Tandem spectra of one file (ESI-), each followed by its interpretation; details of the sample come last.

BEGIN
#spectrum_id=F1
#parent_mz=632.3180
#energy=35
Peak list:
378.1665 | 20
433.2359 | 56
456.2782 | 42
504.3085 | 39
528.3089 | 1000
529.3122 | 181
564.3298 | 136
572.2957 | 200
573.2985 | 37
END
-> Tentative composition C28H52NNaO11P-. This ion alone may not settle the call. (p = 0.90).

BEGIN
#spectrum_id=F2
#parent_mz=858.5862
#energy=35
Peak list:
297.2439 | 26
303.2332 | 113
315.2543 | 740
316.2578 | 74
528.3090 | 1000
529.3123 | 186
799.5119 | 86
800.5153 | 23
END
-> Tentative composition C46H85NO11P-. (p = 0.50).

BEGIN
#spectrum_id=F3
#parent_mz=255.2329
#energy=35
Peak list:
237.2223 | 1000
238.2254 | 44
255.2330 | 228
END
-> Tentative composition C16H31O2-. This scan alone may not settle the call. (p = 0.83).

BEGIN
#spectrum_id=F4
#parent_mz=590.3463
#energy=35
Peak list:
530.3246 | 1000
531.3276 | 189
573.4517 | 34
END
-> Probably LPE 22:3, C27H50NO7P, as [M+CH3COO]-. This ion alone may not settle the call. (p = 0.73).

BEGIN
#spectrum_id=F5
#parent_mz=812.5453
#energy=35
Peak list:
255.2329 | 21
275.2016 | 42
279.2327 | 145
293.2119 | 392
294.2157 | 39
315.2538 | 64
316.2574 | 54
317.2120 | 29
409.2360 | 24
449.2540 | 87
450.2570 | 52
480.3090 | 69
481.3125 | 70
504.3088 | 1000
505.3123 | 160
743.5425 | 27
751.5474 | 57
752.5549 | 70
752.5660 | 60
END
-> Tentatively the lipid PE 38:4 (C43H78NO8P, [M+HCOO]-). (p = 0.59).

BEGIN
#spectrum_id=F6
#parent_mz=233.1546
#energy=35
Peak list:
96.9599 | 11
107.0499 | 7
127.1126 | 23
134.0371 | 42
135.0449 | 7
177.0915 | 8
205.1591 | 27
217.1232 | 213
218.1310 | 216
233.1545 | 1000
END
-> [M-H]- of C15H22O2, probably 3,5-Ditert-butyl-4-hydroxybenzaldehyde, CC(C)(C)c1cc(C=O)cc(C(C)(C)C)c1O. (p = 0.73).
Ranked candidates for C15H22O2 [M-H]-: 0.73 3,5-Ditert-butyl-4-hydroxybenzaldehyde, CC(C)(C)c1cc(C=O)cc(C(C)(C)C)c1O | 0.08 3,5-Di-tert-butylsalicylaldehyde, CC(C)(C)c1cc(C=O)c(O)c(C(C)(C)C)c1 | 0.03 2,5-ditert-butyl-4-hydroxybenzaldehyde, CC(C)(C)c1cc(C=O)c(C(C)(C)C)cc1O | 0.16 other

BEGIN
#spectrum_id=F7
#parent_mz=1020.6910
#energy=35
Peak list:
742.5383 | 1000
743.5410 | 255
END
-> Tentatively the lipid PS 49:6 (C55H96NO10P, [M+CH3COO]-). (p = 0.69).

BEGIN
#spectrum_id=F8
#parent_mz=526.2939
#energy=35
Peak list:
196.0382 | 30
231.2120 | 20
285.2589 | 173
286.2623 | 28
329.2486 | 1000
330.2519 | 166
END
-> C27H45NO7P-; most likely C27H46NO7P as [M-H]-. No structure assigned. Likely class: Glycerophospholipids. (p = 1.00).

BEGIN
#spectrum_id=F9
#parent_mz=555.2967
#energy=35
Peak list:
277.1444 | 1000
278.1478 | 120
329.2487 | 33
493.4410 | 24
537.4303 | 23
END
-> Tentative composition C32H43O8-. (p = 0.78).

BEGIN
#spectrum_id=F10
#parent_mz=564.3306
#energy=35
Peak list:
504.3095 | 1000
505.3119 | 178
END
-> C27H51NO9P-; most likely C26H50NO7P as [M+HCOO]-. No structure assigned. Likely class: Glycerophospholipids. (p = 0.82).

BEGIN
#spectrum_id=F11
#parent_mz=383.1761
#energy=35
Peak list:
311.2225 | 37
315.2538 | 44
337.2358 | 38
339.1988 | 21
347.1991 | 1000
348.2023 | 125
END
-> Tentative composition C18H33Cl2O4-. (p = 0.53).
Ranked candidates for C18H34Cl2O4 [M-H]-: 0.15 10,12-dichloro-9,13-dihydroxyoctadecanoic acid, CCCCCC(O)C(Cl)CC(Cl)C(O)CCCCCCCC(=O)O | 0.85 other

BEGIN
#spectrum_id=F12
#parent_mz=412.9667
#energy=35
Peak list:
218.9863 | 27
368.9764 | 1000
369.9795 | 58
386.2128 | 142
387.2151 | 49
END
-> Likely inorganic or metal-containing ion. (p = 0.80).

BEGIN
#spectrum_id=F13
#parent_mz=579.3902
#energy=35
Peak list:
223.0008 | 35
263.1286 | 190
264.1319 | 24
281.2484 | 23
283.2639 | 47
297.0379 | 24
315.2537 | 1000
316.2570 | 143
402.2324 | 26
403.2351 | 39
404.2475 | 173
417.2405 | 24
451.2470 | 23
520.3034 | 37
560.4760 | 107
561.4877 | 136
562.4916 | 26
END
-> Tentative composition C33H55O8-. (p = 0.56).

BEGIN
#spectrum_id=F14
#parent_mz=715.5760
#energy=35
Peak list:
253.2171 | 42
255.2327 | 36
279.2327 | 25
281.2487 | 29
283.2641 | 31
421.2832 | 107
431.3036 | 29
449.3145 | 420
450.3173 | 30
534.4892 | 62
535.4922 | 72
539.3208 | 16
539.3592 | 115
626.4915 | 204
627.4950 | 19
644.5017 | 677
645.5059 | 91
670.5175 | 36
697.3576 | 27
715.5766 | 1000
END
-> Probably PE-Cer 38:1;O2, C40H81N2O6P, as [M-H]-. (p = 0.89).

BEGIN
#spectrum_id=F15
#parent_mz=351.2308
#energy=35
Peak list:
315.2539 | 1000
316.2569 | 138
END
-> Tentative composition C18H36ClO4-. (p = 0.66).
Ranked candidates for C18H36O4 [M+Cl]-: 0.13 9,10-Dihydroxystearic acid, CCCCCCCCC(O)C(O)CCCCCCCC(=O)O | 0.10 9,18-dihydroxyoctadecanoic acid, O=C(O)CCCCCCCC(O)CCCCCCCCCO | 0.07 10,18-dihydroxyoctadecanoic acid, O=C(O)CCCCCCCCC(O)CCCCCCCCO | 0.04 12,18-dihydroxyoctadecanoate, O=C(O)CCCCCCCCCCC(O)CCCCCCO | 0.66 other

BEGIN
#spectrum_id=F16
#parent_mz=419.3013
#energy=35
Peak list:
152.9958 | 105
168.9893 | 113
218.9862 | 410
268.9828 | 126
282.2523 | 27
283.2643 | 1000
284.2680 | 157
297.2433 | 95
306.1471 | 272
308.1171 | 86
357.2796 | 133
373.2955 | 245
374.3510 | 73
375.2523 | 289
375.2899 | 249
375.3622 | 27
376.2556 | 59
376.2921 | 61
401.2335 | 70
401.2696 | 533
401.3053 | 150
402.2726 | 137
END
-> Tentative composition C22H43O7-. Much of the strong signal is not assigned to this ion.

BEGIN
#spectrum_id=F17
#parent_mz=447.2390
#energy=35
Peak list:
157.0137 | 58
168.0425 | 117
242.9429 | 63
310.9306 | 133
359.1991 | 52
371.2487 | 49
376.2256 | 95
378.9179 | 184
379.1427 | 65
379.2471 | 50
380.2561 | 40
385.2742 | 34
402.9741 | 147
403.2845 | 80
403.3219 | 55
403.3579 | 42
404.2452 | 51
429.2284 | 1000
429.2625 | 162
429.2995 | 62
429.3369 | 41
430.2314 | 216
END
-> Tentative composition C25H35O7-. (p = 0.54).

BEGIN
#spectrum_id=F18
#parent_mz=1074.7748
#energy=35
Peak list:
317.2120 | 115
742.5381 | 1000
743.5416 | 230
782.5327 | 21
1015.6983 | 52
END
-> Tentative composition C62H109NO11P-. (p = 0.57).

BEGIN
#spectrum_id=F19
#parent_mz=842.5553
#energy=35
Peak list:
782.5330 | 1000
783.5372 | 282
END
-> Tentative composition C45H81NO11P-. (p = 0.68).

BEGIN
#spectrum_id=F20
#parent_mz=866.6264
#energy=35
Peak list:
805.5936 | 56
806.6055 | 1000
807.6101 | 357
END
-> Tentatively the lipid PE O-42:5 (C47H86NO7P, [M+CH3COO]-). (p = 0.62).

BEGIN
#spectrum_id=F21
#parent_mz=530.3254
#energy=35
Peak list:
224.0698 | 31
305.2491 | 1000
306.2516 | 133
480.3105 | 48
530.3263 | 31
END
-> C27H49NO7P-; most likely C27H50NO7P as [M-H]-. No structure assigned. Likely class: Glycerophospholipids. (p = 0.94).
Ranked candidates for C27H50NO7P [M-H]-: 0.12 CCCCCCCCC=CCC=CCC=CCCCC(=O)OCC(O)COP(=O)(O)OCCN(C)C (in silico) | 0.88 other

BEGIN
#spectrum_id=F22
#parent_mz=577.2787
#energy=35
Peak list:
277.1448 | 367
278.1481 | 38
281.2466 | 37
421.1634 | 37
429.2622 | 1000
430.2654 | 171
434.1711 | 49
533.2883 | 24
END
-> Tentative composition C32H42NaO8-. This ion alone may not settle the call. (p = 0.74).
